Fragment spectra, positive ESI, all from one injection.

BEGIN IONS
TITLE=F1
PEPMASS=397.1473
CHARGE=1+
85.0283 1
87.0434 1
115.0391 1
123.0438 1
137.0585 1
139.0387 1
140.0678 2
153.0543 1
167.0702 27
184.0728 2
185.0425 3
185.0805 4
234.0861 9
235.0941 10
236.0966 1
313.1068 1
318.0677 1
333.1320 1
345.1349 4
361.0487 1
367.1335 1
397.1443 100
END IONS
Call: [M+Na]+ of C17H26O9; a weak lead is Dihydrosyringin, COc1cc(CCCO)cc(OC)c1OC1OC(CO)C(O)C(O)C1O or something close to it. Estimated probability 0.51. Observed at 94 s.
Peak formulas, by exact mass: 167.0702 = C9H11O3+; 185.0425 = C6H10NaO5+; 185.0805 = C9H13O4+; 234.0861 = C11H15NaO4+•; 235.0941 = C11H16NaO4+; 397.1443 = C17H26NaO9+ precursor
Structure candidates for C17H26O9 [M+Na]+, most likely first: Dihydrosyringin, COc1cc(CCCO)cc(OC)c1OC1OC(CO)C(O)C(O)C1O, p=41%; not listed, p=59%

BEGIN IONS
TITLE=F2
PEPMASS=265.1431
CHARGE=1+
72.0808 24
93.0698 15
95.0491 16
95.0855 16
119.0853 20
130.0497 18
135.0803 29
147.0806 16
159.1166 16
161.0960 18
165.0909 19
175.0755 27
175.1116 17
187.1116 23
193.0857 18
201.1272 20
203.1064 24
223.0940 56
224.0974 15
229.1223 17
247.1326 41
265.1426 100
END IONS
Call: Likely formula C15H20O4 ([M+H]+, ion C15H21O4+). Estimated probability 0.82. Observed at 91 s.
Peak formulas, by exact mass: 93.0698 = C7H9+; 95.0491 = C6H7O+; 95.0855 = C7H11+; 119.0853 = C9H11+; 135.0803 = C9H11O+; 147.0806 = C10H11O+; 159.1166 = C12H15+; 161.0960 = C11H13O+; 165.0909 = C10H13O2+; 175.0755 = C11H11O2+ (C4H10O2 lost); 175.1116 = C12H15O+ (C3H6O3 lost); 187.1116 = C13H15O+ (C2H6O3 lost); 193.0857 = C11H13O3+ (C4H8O lost); 201.1272 = C14H17O+ (CH2O2 + H2O lost); 203.1064 = C13H15O2+ (C2H6O2 lost); 229.1223 = C15H17O2+ (2 H2O lost); 247.1326 = C15H19O3+ (H2O lost); 265.1426 = C15H21O4+ precursor

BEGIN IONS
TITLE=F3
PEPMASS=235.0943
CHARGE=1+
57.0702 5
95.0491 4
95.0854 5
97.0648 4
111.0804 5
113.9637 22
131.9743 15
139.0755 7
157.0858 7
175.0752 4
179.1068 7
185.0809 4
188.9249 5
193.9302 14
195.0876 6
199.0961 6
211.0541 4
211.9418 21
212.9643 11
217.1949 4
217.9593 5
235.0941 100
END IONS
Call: Best ion formula, uncertain: C11H16NaO4+. Observed at 94 s.

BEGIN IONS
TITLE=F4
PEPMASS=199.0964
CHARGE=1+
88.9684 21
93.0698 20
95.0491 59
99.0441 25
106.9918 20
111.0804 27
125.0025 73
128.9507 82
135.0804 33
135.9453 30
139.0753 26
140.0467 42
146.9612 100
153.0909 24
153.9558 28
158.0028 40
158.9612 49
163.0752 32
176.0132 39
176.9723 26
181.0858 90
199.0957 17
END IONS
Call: Likely formula C10H14O4 ([M+H]+, ion C10H15O4+). Much of the strong signal is not assigned to this ion. Observed at 91 s.

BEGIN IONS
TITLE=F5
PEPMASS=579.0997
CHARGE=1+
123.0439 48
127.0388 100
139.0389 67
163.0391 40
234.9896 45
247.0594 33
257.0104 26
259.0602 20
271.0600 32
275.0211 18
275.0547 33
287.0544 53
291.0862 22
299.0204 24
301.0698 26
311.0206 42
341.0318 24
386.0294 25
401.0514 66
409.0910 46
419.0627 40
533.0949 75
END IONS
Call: Mass differences fit CH2O2 to 533.0949. By mass alone: 139.0389 C7H7O3+, 127.0388 C6H7O3+, 123.0439 C7H7O2+. Observed at 93 s.

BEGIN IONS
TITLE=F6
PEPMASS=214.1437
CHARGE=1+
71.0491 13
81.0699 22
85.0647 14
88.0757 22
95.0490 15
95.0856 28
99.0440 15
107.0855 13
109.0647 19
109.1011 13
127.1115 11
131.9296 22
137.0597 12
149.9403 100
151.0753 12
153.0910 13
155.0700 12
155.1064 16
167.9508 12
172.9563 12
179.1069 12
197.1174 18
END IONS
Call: Composition C11H20NO3+; not identified further. Estimated probability 0.99. Observed at 92 s.
Peak formulas, by exact mass: 71.0491 = C4H7O+; 81.0699 = C6H9+; 85.0647 = C5H9O+; 95.0490 = C6H7O+; 95.0856 = C7H11+; 99.0440 = C5H7O2+; 107.0855 = C8H11+; 109.0647 = C7H9O+; 109.1011 = C8H13+; 127.1115 = C8H15O+ (C3H5NO2 lost); 137.0597 = C8H9O2+ (C3H11NO lost); 151.0753 = C9H11O2+ (C2H9NO lost); 153.0910 = C9H13O2+ (C2H7NO lost); 155.0700 = C8H11O3+ (C3H9N lost); 155.1064 = C9H15O2+ (C2H5NO lost); 179.1069 = C11H15O2+ (H2O + NH3 lost); 197.1174 = C11H17O3+ (NH3 lost)

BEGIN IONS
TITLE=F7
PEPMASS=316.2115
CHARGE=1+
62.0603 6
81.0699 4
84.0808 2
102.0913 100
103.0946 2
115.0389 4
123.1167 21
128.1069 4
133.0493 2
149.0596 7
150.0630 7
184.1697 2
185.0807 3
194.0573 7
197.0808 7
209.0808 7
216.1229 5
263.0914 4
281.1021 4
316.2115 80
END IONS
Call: Likely formula C16H29NO5 ([M+H]+, ion C16H30NO5+). This scan alone may not settle the call. Estimated probability 0.91. Observed at 94 s.
Peak formulas, by exact mass: 62.0603 = C2H8NO+; 81.0699 = C6H9+; 102.0913 = C5H12NO+; 115.0389 = C5H7O3+; 123.1167 = C9H15+; 149.0596 = C9H9O2+; 216.1229 = C10H18NO4+; 316.2115 = C16H30NO5+ precursor
Structure candidates for C16H29NO5 [M+H]+, most likely first: COC(=O)CCC(=O)OCCN1C(C)(C)CC(O)CC1(C)C, p=40%; C=C(CC(=O)OC)OOCCN1C(C)(C)CC(O)CC1(C)C, p=4%; not listed, p=56%

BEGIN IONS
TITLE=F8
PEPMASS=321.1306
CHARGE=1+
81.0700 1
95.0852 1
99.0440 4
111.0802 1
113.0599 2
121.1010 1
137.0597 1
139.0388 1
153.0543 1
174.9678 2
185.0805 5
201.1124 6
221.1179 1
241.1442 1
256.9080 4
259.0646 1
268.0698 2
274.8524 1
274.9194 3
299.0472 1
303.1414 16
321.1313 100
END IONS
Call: Best ion formula, uncertain: C15H22NaO6+. This scan alone may not settle the call. Observed at 93 s.

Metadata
Source given for the study: built environment
Instrument: Q Exactive
Extract: 50% ethanol
Surface location: door_handle_labOrOffice
Setting: office building
Material: metal surface swab
Method: C18 positive ESI Q Exactive Plus
Data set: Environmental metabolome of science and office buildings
